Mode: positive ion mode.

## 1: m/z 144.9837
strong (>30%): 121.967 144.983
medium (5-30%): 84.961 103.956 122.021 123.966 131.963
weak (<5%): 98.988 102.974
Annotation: Likely inorganic or metal-containing ion. Elutes at 13.6 min.

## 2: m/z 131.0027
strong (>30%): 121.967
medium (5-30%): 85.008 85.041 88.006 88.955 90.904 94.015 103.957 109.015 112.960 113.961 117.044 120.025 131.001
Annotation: Unknown. Elutes at 13.7 min.

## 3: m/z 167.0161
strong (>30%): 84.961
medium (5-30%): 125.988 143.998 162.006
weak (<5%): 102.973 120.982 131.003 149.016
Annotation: Probably not a sample metabolite as such: manganese adduct ion, MnC6H10NO+. Elutes at 13.7 min.

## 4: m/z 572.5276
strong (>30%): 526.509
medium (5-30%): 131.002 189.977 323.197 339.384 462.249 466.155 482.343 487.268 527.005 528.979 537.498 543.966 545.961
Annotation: Likely inorganic or metal-containing ion. Elutes at 13.8 min.

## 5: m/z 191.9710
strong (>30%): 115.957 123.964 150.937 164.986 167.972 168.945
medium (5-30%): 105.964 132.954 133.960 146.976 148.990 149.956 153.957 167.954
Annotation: Likely inorganic or metal-containing ion. Elutes at 13.8 min.

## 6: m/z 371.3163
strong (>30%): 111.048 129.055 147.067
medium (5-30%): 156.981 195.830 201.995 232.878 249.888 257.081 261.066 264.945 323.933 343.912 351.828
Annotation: Best ion formula, uncertain: C22H43O4+. Much of the strong signal is not assigned to this ion. Elutes at 13.9 min.

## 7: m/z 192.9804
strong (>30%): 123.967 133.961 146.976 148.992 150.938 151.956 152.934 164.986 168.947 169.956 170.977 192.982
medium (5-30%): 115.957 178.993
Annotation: Neutral losses: CO to 164.986, CO2 to 148.992, CH2O2 to 146.976. Elutes at 13.9 min.

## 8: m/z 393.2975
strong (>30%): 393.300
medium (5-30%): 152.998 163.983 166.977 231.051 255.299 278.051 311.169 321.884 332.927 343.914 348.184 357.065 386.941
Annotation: Best ion formula, uncertain: C22H42NaO4+. This ion alone may not settle the call. Much of the strong signal is not assigned to this ion. Elutes at 14.0 min.

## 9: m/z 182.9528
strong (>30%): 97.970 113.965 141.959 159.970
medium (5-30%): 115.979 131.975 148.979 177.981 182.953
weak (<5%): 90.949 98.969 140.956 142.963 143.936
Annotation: Likely inorganic or metal-containing ion. Elutes at 14.1 min.

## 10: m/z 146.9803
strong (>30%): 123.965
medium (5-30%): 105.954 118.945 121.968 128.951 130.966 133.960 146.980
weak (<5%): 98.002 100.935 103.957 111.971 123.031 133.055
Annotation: Likely inorganic or metal-containing ion. Elutes at 14.1 min.

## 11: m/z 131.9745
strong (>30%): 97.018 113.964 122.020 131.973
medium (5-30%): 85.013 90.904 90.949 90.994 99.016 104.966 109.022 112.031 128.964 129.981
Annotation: Likely inorganic or metal-containing ion. This scan alone may not settle the call. Elutes at 14.2 min.

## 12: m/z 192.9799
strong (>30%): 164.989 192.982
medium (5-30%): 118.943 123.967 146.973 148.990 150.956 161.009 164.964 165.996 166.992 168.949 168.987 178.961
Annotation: Likely inorganic or metal-containing ion. Elutes at 14.3 min.

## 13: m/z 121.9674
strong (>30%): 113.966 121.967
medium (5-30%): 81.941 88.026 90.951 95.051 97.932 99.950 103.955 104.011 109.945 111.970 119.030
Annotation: Likely inorganic or metal-containing ion. Elutes at 14.3 min.

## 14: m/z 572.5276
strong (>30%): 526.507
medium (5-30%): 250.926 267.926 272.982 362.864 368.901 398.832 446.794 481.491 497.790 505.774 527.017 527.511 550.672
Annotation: Likely inorganic or metal-containing ion. Elutes at 14.3 min.

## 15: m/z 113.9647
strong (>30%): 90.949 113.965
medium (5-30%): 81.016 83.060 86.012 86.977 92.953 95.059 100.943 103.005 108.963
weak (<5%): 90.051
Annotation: Probably not a sample metabolite as such: iron adduct ion, FeC2H4NO+. This scan alone may not settle the call. Elutes at 14.5 min.

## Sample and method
Species: Mus musculus
MS platform: maXis 4G
Material: portal vein blood plasma
Extract: methanol
Dose: 10x dilution
Setting: specific-pathogen-free
Project: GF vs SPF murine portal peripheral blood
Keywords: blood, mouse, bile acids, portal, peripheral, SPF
